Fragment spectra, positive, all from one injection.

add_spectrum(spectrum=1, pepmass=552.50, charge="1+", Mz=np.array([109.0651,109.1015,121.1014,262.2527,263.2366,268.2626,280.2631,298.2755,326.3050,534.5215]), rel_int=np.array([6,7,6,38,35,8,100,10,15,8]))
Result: Low-mass fragments fit 109.1015 C8H13+, 109.0651 C7H9O+. Retention 7.9 min.

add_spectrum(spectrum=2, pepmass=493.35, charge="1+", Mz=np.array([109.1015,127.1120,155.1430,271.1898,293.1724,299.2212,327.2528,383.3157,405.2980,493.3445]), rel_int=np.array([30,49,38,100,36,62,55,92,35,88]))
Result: Low-mass fragments fit 155.1430 C10H19O+, 127.1120 C8H15O+, 109.1015 C8H13+. Retention 8.1 min.

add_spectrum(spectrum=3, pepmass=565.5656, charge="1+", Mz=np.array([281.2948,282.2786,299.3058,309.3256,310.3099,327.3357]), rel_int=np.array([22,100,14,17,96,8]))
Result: Unknown. Retention 8.2 min.

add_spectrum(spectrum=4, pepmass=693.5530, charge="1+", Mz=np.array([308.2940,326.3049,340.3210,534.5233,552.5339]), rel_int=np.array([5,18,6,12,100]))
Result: No annotation. Retention 7.9 min.

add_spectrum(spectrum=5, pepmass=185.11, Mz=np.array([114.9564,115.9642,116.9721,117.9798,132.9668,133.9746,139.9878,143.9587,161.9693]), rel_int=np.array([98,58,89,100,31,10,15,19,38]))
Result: Reads as inorganic or metal-containing ion. Confidence 0.80. Retention 8.1 min.

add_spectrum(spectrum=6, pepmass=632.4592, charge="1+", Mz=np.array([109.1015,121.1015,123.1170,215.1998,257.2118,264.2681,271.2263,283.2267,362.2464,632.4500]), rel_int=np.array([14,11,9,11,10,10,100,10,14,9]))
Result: Low-mass fragments fit 123.1170 C9H15+, 109.1015 C8H13+. Retention 8.0 min.

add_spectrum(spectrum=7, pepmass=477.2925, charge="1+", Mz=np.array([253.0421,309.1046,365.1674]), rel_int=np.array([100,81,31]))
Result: No confident match or formula. Retention 8.1 min.

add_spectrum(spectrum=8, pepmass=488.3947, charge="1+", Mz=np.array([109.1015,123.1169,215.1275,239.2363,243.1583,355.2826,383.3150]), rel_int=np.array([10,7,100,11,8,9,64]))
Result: Low-mass fragments fit 123.1169 C9H15+, 109.1015 C8H13+. Retention 8.2 min.

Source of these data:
The study covers: Homo sapiens, Felis catus
Acquired on: qExactive
Sample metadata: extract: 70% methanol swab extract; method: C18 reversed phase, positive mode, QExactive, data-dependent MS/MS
Study: Fermentation Festival Samples GNPS
Keywords: Fermentation
